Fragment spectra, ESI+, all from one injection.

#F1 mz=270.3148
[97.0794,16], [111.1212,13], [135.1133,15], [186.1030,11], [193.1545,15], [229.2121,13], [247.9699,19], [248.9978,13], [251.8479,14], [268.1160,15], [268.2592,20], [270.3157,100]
Tentative composition C18H40N+. This scan alone may not settle the call. Some main peaks are unassigned, so the spectrum may be mixed. Retention 6.7 min.

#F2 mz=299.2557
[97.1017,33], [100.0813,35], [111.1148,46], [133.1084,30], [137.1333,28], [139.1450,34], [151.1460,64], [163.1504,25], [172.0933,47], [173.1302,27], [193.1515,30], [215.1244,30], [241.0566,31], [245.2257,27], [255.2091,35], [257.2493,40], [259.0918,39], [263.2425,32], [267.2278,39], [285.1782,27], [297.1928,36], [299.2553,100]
Tentative composition C18H35O3+. This scan alone may not settle the call. Some main peaks are unassigned, so the spectrum may be mixed. Retention 6.8 min.

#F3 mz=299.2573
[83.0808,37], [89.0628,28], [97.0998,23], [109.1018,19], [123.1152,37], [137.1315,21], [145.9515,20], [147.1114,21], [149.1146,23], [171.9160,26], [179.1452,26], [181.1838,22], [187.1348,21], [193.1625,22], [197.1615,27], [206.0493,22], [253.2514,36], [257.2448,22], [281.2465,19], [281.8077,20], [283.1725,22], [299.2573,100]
Tentative composition C18H35O3+. Some main peaks are unassigned, so the spectrum may be mixed. Retention 6.8 min.

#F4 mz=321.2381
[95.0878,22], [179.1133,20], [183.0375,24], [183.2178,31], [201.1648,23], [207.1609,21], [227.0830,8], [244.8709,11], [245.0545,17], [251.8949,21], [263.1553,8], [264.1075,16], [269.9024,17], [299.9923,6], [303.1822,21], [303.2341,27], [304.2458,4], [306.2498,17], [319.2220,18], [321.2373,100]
Tentative composition C18H34NaO3+. This ion alone may not settle the call. Some main peaks are unassigned, so the spectrum may be mixed. Retention 6.8 min.

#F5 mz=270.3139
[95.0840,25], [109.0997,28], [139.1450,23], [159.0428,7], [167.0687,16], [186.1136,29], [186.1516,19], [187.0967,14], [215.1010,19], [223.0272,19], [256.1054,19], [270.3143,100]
Tentative composition C18H40N+. This scan alone may not settle the call. Retention 6.8 min.

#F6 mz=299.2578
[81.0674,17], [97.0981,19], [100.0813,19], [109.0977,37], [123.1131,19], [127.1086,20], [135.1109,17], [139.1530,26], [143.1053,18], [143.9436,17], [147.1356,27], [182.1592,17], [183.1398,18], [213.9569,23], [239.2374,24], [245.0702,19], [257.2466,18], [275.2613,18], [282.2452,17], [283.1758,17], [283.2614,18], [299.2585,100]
Tentative composition C18H35O3+. Some main peaks are unassigned, so the spectrum may be mixed. Retention 6.8 min.

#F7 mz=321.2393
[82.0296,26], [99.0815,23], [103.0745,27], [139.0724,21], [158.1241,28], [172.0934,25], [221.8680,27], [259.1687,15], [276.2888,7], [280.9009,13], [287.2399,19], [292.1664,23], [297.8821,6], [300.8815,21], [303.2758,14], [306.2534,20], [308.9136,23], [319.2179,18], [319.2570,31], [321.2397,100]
Tentative composition C18H34NaO3+. This ion alone may not settle the call. Some main peaks are unassigned, so the spectrum may be mixed. Retention 6.8 min.

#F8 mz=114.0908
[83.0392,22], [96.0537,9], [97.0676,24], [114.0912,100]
Composition C6H12NO+; not identified further. This scan alone may not settle the call. Retention 6.8 min.

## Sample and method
Species: Homo sapiens
Acquired on: maXis
Run details: time: week 0; method: C18 positive ESI, maXis Q-TOF; treatment: personal products before study; clinical group: healthy; material: skin swab, Foot
Data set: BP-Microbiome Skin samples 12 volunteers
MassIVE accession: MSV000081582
